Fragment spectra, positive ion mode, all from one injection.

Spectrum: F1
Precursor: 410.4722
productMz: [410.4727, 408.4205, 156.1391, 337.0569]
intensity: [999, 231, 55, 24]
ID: Ion formula probably C28H60N+. Retention 11.0 min.

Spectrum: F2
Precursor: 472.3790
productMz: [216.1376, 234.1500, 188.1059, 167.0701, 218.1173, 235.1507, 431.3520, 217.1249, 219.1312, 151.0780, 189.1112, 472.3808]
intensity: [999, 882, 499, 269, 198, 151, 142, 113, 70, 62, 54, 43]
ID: Ion formula probably C30H50NO3+. (p = 0.70). Retention 10.7 min.
Peak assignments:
167.0701 = C9H11O3+
188.1059 = C12H14NO+
216.1376 = C14H18NO+
218.1173 = C13H16NO2+
234.1500 = C14H20NO2+
431.3520 = C28H47O3+ (C2H3N lost)
472.3808 = precursor

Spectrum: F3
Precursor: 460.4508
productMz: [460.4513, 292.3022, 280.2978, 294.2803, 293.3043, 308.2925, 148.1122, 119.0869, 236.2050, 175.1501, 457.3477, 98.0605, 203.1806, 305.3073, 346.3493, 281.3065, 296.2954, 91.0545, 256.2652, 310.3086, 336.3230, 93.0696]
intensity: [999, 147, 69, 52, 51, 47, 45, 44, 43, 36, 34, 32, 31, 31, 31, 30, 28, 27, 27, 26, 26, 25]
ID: Formula candidates: C31H58NO+, score 0.71. Top candidate: [M+H]+ of C31H57NO. Under C31H58NO+: assigned ions: 346.3493 C24H44N+, 310.3086 C20H40NO+, 308.2925 C20H38NO+, 296.2954 C19H38NO+, 294.2803 C19H36NO+, 292.3022 C20H38N+, 280.2978 C19H38N+, 256.2652 C16H34NO+, 203.1806 C15H23+, 148.1122 C10H14N+, 119.0869 C9H11+, 98.0605 C5H8NO+, 93.0696 C7H9+, 91.0545 C7H7+. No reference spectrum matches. Retention 11.3 min.

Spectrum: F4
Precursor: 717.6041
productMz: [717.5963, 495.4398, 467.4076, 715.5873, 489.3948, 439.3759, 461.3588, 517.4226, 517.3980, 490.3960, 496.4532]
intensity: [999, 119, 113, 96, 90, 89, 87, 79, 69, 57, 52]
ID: Likely formula C43H82O6 ([M+Na]+, ion C43H82NaO6+). Likely class: Glycerolipids. (p = 0.91). Retention 12.4 min.
Peak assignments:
461.3588 = C27H50NaO4+
489.3948 = C29H54NaO4+
517.4226 = C31H58NaO4+
717.5963 = precursor

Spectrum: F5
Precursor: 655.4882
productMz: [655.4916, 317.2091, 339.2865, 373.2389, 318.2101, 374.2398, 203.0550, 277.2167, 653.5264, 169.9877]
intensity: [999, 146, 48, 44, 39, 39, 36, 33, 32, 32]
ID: Ion formula probably C39H68NaO6+. Retention 10.9 min.
Peak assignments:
203.0550 = C8H11O6+
277.2167 = C18H29O2+
339.2865 = C19H40NaO3+
373.2389 = C23H33O4+
655.4916 = precursor

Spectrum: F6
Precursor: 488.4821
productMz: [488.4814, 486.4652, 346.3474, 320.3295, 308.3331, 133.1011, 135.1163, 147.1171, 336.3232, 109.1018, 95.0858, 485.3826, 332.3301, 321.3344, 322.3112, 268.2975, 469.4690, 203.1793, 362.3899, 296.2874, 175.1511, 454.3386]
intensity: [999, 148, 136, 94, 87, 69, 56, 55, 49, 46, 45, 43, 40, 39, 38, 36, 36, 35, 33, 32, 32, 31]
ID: Ion formula probably C33H62NO+. (p = 0.78). Retention 12.0 min.
Peak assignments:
95.0858 = C7H11+
109.1018 = C8H13+
133.1011 = C10H13+
135.1163 = C10H15+
147.1171 = C11H15+
203.1793 = C15H23+
308.3331 = C21H42N+ (C12H20O lost)
320.3295 = C22H42N+ (C11H20O lost)
322.3112 = C21H40NO+ (C12H22 lost)
332.3301 = C23H42N+ (C10H20O lost)
346.3474 = C24H44N+ (C9H18O lost)
488.4814 = precursor
Candidates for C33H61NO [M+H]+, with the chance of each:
0.23 CC(C)CCCC(C)C1CCC2C3CCC4CC(NCCCCCCO)CCC4(C)C3CCC12C
0.77 something else

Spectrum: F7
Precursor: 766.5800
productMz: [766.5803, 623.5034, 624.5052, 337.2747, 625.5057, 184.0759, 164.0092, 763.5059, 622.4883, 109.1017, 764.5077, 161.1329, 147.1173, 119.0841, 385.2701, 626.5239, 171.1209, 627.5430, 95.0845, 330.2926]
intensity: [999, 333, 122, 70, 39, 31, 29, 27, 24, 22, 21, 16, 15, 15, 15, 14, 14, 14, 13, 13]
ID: Tentatively the lipid HexCer 36:1;O3 (C42H81NO9, [M+Na]+). This ion alone may not settle the call. (p = 0.56). Retention 10.9 min.
Peak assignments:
109.1017 = C8H13+
147.1173 = C11H15+
161.1329 = C12H17+
184.0759 = C12H10NO+
337.2747 = C21H37O3+
622.4883 = C33H68NO9+ (C9H13Na lost)
766.5803 = precursor

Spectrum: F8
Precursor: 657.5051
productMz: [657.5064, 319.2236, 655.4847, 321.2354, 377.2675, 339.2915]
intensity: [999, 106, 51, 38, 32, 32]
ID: Ion formula probably C39H70NaO6+. (p = 0.55). Retention 11.1 min.
Peak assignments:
319.2236 = C18H32NaO3+
339.2915 = C21H39O3+
657.5064 = precursor

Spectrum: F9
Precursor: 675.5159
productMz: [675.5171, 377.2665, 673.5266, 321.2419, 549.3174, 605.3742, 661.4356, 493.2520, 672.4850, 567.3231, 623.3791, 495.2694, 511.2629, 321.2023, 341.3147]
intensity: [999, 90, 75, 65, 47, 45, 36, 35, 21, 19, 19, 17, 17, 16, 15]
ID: Ion formula probably C39H72NaO7+. This ion alone may not settle the call. Retention 10.7 min.

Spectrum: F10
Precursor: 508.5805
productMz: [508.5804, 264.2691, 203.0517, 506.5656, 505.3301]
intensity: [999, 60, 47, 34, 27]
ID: The ion is C35H74N+. Retention 10.8 min.

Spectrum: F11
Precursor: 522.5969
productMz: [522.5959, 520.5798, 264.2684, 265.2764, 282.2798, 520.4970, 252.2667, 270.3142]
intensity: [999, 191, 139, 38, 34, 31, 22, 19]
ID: Likely formula C36H75N ([M+H]+, ion C36H76N+). Retention 11.4 min.

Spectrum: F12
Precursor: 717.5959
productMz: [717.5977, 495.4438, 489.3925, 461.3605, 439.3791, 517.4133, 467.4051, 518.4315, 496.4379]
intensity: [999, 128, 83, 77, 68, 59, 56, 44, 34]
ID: Likely formula C43H82O6 ([M+Na]+, ion C43H82NaO6+). Likely class: Glycerolipids. (p = 0.95). Retention 12.4 min.
Peak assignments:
461.3605 = C27H50NaO4+
467.4051 = C27H56NaO4+
489.3925 = C29H54NaO4+
495.4438 = C31H59O4+
717.5977 = precursor

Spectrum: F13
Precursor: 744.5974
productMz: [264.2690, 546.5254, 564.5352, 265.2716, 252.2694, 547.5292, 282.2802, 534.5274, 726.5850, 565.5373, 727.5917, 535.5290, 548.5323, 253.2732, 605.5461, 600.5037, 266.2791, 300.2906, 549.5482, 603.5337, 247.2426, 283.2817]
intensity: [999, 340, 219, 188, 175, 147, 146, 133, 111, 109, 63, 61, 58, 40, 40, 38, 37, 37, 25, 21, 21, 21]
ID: Tentatively the lipid HexCer 36:1;O3 (C42H81NO9, [M+H]+). (p = 0.60). Retention 10.8 min.
Peak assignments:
252.2694 = C17H34N+
264.2690 = C18H34N+
282.2802 = C18H36NO+
534.5274 = C35H68NO2+
546.5254 = C36H68NO2+ (C6H14O7 lost)
564.5352 = C36H70NO3+ (C6H12O6 lost)
605.5461 = C39H73O4+ (C3H9NO5 lost)
726.5850 = C42H80NO8+ (H2O lost)

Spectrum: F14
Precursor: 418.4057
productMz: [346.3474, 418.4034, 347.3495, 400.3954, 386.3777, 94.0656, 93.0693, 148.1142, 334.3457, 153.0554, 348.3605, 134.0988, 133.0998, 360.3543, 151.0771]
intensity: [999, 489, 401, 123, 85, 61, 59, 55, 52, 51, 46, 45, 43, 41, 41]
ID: Precursor loses H2O to 400.3954. Small ions: 94.0656 C6H8N+. Formula: undetermined. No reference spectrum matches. Retention 10.6 min.

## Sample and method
Source given for the study: food metagenome
MS platform: maXis
Preparation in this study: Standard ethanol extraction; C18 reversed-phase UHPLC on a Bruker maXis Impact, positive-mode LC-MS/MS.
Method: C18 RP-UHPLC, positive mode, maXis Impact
Extract: ethanol
Material: chicken and gravy baby food
Title: GFOP - Food - Plate10 complex condiments
